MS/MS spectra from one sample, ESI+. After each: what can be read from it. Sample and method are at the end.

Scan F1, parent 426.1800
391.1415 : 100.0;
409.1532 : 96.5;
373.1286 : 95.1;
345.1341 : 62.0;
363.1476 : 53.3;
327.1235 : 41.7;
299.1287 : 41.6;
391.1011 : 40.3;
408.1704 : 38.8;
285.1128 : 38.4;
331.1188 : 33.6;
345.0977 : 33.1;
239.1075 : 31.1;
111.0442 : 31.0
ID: Probably not a sample metabolite as such: iron adduct ion, FeC17H35N2O5Na+. Confidence 0.62. Eluted at 234 s.

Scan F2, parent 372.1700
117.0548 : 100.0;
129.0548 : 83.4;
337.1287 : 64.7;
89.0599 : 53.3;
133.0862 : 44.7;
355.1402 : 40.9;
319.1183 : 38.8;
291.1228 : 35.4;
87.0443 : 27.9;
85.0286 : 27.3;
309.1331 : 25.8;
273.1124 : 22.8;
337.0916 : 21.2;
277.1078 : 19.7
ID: Likely metal adduct ion. This scan alone may not settle the call. Confidence 0.78. Eluted at 228 s.

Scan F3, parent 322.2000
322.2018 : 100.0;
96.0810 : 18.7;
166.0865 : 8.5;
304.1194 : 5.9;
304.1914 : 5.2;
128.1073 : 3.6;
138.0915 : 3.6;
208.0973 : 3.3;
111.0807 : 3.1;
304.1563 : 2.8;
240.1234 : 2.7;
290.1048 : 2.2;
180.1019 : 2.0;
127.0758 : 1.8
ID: Tentative composition C18H28NO4+. Confidence 0.78. Eluted at 237 s.
Peak assignments: 322.2018 precursor; 304.1914 C18H26NO3+ (H2O lost); 240.1234 C12H18NO4+ (C6H10 lost); 208.0973 C11H14NO3+; 180.1019 C10H14NO2+; 166.0865 C9H12NO2+; 138.0915 C8H12NO+; 128.1073 C7H14NO+; 127.0758 C7H11O2+; 111.0807 C7H11O+; 96.0810 C6H10N+

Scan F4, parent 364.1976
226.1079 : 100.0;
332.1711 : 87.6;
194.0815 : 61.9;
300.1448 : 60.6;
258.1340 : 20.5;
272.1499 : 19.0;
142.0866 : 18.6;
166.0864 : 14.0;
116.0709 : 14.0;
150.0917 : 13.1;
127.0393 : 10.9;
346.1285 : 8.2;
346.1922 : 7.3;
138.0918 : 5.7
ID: Losses from the precursor: CH4O to 332.1711. Fragments with one fitting formula: 150.0917 C9H12NO+, 142.0866 C7H12NO2+, 138.0918 C8H12NO+, 127.0393 C6H7O3+, 116.0709 C5H10NO2+. Ranked ion formulas (unconfirmed): C16H30NO8+, score 0.18. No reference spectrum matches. Eluted at 231 s.

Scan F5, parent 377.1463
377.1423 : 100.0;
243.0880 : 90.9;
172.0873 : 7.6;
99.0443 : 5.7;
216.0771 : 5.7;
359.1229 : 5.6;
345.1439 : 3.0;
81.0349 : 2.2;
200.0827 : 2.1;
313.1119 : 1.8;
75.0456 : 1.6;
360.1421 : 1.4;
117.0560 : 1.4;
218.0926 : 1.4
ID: Fragments with one fitting formula: 172.0873 C10H10N3+, 99.0443 C5H7O2+. Ranked ion formulas (unconfirmed): C17H21N4O6+, score 0.16. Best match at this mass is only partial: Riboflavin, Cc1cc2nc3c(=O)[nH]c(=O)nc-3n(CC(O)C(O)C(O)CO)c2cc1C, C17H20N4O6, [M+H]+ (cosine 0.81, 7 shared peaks). Eluted at 225 s.

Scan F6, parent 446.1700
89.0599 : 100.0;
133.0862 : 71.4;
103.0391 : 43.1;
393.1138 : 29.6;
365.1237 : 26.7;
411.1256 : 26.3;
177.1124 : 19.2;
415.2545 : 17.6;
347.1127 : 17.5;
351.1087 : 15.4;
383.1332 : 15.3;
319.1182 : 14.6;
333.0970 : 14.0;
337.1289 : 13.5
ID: Fragments with one fitting formula: 133.0862 C6H13O3+, 103.0391 C4H7O3+, 89.0599 C4H9O2+. Formula: undetermined. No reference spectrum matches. Eluted at 230 s.

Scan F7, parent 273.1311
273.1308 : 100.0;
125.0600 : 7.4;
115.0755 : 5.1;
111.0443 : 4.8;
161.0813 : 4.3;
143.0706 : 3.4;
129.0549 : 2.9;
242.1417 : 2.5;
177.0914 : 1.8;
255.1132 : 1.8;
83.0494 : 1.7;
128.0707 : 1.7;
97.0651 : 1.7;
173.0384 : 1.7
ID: Fragments with one fitting formula: 161.0813 C7H13O4+, 128.0707 C6H10NO2+, 115.0755 C6H11O2+, 97.0651 C6H9O+, 83.0494 C5H7O+. Formula: undetermined. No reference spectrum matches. Eluted at 226 s.

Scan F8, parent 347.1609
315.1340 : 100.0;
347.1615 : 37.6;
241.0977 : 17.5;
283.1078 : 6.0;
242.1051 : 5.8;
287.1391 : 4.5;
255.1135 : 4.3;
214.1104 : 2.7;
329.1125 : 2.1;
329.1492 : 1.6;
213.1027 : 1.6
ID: Tentatively COc1cc(-c2nc3c(n2O)C(=O)CC(C)(C)C3)cc(OC)c1OC or a related isomer (C18H22N2O5, [M+H]+). Confidence 0.52. Eluted at 225 s.
Peak assignments: 347.1615 precursor; 315.1340 C17H19N2O4+ (CH4O lost); 287.1391 C16H19N2O3+ (C2H4O2 lost); 283.1078 C16H15N2O3+ (C2H8O2 lost); 255.1135 C15H15N2O2+ (C3H8O3 lost); 241.0977 C14H13N2O2+

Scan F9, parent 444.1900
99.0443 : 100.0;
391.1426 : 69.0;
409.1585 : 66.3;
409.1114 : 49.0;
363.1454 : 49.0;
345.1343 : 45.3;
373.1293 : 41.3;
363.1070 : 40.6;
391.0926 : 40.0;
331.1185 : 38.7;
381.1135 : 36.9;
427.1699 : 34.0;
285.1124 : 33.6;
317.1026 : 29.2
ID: Fragments with one fitting formula: 99.0443 C5H7O2+. Formula: undetermined. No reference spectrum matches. Eluted at 236 s.

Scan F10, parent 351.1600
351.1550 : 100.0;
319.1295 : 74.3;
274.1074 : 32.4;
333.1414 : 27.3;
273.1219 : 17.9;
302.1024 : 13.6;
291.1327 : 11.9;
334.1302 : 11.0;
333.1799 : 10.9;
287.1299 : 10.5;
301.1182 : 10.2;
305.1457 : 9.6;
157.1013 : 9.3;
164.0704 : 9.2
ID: Fragments with one fitting formula: 157.1013 C12H13+. Formula: undetermined. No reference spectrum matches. Eluted at 234 s.

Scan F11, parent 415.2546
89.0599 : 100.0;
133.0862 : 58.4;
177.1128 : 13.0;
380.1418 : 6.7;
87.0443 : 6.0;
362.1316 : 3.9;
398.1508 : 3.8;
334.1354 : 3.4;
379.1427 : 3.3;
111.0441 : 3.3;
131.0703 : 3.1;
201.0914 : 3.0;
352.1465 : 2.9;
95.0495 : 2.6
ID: [M+H]+ of C18H38O10, probably Nonaethylene glycol, OCCOCCOCCOCCOCCOCCOCCOCCOCCO. Confidence 0.88. Eluted at 231 s.
Peak assignments: 177.1128 C8H17O4+ (*CCOCCOCCOCCO); 133.0862 C6H13O3+ (*CCOCCOCCO); 89.0599 C4H9O2+ (*CCOCCO); 87.0443 C4H7O2+
Structure candidates for C18H38O10 [M+H]+, most likely first: Nonaethylene glycol, OCCOCCOCCOCCOCCOCCOCCOCCOCCO 88%; other 12%

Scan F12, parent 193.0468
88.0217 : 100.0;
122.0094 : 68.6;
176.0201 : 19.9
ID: [M+H]+ of C6H12N2OS2, probably (3-amino-3-oxopropyl) N,N-dimethylcarbamodithioate, CN(C)C(=S)SCCC(N)=O. Likely class: Carboxylic acids and derivatives. Confidence 0.72. Eluted at 233 s.
Peak assignments: 176.0201 C6H10NOS2+ (NH3 lost); 122.0094 C3H8NS2+ (C3H5NO lost); 88.0217 C3H6NS+
Structure candidates for C6H12N2OS2 [M+H]+, most likely first: (3-amino-3-oxopropyl) N,N-dimethylcarbamodithioate, CN(C)C(=S)SCCC(N)=O 72%; other 28%

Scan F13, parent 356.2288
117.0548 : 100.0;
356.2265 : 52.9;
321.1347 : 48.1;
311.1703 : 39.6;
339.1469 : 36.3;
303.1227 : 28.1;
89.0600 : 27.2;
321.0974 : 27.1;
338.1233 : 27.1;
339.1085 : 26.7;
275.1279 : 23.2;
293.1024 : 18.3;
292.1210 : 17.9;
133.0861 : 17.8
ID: Tentative composition C15H34NO8+. Some main peaks are unassigned, so the spectrum may be mixed. Eluted at 226 s.

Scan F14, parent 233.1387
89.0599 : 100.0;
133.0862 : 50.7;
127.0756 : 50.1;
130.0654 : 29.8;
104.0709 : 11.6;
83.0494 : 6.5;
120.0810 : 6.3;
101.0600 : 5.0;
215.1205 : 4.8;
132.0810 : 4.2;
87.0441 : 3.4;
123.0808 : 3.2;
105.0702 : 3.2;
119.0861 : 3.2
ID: Fragments with one fitting formula: 133.0862 C6H13O3+, 130.0654 C9H8N+, 127.0756 C7H11O2+, 120.0810 C8H10N+, 89.0599 C4H9O2+, 83.0494 C5H7O+. Formula: undetermined. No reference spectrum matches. Eluted at 226 s.

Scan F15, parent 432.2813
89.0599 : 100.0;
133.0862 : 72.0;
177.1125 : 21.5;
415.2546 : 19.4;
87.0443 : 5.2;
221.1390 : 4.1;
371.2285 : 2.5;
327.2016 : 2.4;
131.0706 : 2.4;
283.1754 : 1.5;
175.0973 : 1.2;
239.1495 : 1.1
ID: [M+NH4]+ of C18H38O10, probably Nonaethylene glycol, OCCOCCOCCOCCOCCOCCOCCOCCOCCO. Confidence 0.88. Eluted at 230 s.
Peak assignments: 415.2546 C18H39O10+ (NH3 lost); 221.1390 C10H21O5+ (*CCOCCOCCOCCOCCO); 177.1125 C8H17O4+ (*CCOCCOCCOCCO); 133.0862 C6H13O3+ (*CCOCCOCCO); 89.0599 C4H9O2+ (*CCOCCO); 87.0443 C4H7O2+
Structure candidates for C18H38O10 [M+NH4]+, most likely first: Nonaethylene glycol, OCCOCCOCCOCCOCCOCCOCCOCCOCCO 88%; other 12%

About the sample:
Source given for the study: environmental samples
MS platform: Q Exactive
Material: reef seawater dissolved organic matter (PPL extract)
Extract: solid-phase extraction (PPL)
Setting: coral reef, Moorea
Dataset: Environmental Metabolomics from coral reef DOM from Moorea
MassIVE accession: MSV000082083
